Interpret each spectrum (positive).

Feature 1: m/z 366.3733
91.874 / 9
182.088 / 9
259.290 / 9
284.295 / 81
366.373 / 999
Tentative composition C24H48NO+. (p = 0.84). Elutes at 358 s. Energy setting: 21.
Peak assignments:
- 366.373 C24H48NO+ precursor
- 284.295 C18H38NO+ loss of C6H10
Candidates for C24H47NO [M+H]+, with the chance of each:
- N-cyclohexyloctadecanamide, CCCCCCCCCCCCCCCCCC(=O)NC1CCCCC1: 10%
- something else: 90%

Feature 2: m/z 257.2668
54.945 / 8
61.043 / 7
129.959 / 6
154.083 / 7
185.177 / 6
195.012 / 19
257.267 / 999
Tentative composition C16H34NO+. The selected precursor is its M+1 isotope peak. Elutes at 361 s. Energy setting: 21.

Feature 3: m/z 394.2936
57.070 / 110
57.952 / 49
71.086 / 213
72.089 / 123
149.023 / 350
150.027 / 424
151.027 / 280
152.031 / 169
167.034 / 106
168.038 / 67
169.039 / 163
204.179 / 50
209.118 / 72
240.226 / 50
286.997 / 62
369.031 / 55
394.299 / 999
Unassigned. Elutes at 357 s. Energy setting: 21.

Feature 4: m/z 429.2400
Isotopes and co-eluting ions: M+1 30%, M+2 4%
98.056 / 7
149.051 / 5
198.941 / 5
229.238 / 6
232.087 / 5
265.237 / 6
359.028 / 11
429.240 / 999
Likely siloxane background ion. This scan alone may not settle the call. (p = 0.93). Elutes at 363 s. Energy setting: 21.

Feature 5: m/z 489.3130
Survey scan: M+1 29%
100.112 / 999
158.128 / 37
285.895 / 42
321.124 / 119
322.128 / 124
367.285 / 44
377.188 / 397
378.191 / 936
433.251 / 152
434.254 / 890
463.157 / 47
The ion is C29H46O4P+. This scan alone may not settle the call. Some main peaks are unassigned, so the spectrum may be mixed. Elutes at 361 s. Energy setting: 21.

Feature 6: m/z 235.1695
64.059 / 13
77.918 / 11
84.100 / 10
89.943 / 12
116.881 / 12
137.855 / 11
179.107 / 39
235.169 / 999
Tentative composition C15H23O2+. This scan alone may not settle the call. Elutes at 354 s. Energy setting: 21.

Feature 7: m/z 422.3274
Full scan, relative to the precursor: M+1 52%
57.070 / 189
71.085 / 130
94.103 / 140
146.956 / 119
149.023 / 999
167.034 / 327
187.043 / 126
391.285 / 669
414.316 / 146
Likely formula C25H40O4 ([M+NH4]+, ion C25H44NO4+). Likely class: Benzene and substituted derivatives. (p = 0.74). Elutes at 356 s. Energy setting: 21.
Peak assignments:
- 391.285 C24H39O4+ loss of CH5N
- 167.034 C8H7O4+
- 149.023 C8H5O3+
- 71.085 C5H11+
- 57.070 C4H9+

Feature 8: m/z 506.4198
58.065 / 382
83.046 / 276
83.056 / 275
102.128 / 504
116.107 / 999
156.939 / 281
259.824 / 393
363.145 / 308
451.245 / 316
Tentative composition C31H56NO4+. This scan alone may not settle the call. (p = 0.72) The spectrum may be mixed. Elutes at 355 s. Energy setting: 21.
Peak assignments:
- 116.107 C6H14NO+
- 102.128 C6H16N+
- 58.065 C3H8N+

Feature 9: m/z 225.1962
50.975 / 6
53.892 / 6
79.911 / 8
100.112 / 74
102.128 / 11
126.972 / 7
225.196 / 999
Tentatively Dicyclohexylurea, O=C(NC1CCCCC1)NC1CCCCC1 (C13H24N2O, [M+H]+). (p = 0.52). Elutes at 355 s. Energy setting: 21.
Peak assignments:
- 225.196 C13H25N2O+ precursor
- 102.128 C6H16N+ loss of C7H9NO
- 100.112 C6H14N+ loss of C7H11NO
Candidates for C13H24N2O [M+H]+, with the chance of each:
- Dicyclohexylurea, O=C(NC1CCCCC1)NC1CCCCC1: 52%
- something else: 48%

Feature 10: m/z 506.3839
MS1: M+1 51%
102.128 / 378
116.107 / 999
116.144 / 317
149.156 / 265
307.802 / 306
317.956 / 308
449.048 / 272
Tentative composition C30H52NO5+. (p = 0.86). Elutes at 355 s. Energy setting: 21.
Peak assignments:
- 116.144 C7H18N+
- 116.107 C6H14NO+
- 102.128 C6H16N+

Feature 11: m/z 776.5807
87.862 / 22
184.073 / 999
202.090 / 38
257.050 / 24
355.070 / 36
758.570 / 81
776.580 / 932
Tentatively the lipid PC O-34:2;O2 (C42H82NO9P, [M+H]+). This scan alone may not settle the call. (p = 0.62). Elutes at 363 s. Energy setting: 21.
Peak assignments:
- 776.580 C42H83NO9P+ precursor
- 758.570 C42H81NO8P+ loss of H2O
- 184.073 C5H15NO4P+

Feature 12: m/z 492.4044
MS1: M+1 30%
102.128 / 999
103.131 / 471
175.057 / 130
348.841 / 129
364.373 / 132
Tentative composition C30H54NO4+. This scan alone may not settle the call. (p = 0.80). Elutes at 363 s. Energy setting: 21.

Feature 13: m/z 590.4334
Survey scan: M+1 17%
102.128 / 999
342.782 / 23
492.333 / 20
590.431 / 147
Candidate ion formulas, none certain: C35H61NO4P+, score 0.16. Elutes at 358 s. Energy setting: 21.

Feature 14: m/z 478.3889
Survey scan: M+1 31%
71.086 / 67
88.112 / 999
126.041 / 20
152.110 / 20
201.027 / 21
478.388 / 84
Tentative composition C29H52NO4+. Likely class: Steroids and steroid derivatives. (p = 0.71). Elutes at 358 s. Energy setting: 21.
Peak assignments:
- 478.388 C29H52NO4+ precursor
- 88.112 C5H14N+
- 71.086 C5H11+

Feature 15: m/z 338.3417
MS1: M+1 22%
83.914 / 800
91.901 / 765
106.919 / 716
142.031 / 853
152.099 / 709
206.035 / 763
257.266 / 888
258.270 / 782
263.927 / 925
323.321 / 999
The ion is C22H44NO+. This scan alone may not settle the call. Some main peaks are unassigned, so the spectrum may be mixed. Elutes at 355 s. Energy setting: 21.

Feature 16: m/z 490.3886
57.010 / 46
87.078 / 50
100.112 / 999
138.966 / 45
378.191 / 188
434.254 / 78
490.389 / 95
Tentative composition C30H52NO4+. Likely class: Steroids and steroid derivatives. (p = 0.81). Elutes at 354 s. Energy setting: 21.
Peak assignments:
- 490.389 C30H52NO4+ precursor
- 100.112 C6H14N+
Candidates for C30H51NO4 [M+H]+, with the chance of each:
- CC(CCC(=O)NC1CCCCC1)C1CCC2C3C(O)CC4CC(O)CCC4(C)C3CC(O)C12C: 13%
- CCCCCCNC(=O)CCC(C)C1CCC2C3C(O)CC4CC(O)CCC4(C)C3CC(=O)C12C (in silico): 4%
- something else: 83%

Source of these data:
Organism or sample type: Homo sapiens; human cytomegalovirus
Instrument: Thermo Orbitrap Exploris 240
Method: positive mode, reversed phase C18
Time: 72 hours post infection
Material: cultured primary fibroblast cells
Strain: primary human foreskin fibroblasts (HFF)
Treatment: HCMV infection with vehicle (water)
Sample: dna synthesis inhibtor: H20 Time
Title: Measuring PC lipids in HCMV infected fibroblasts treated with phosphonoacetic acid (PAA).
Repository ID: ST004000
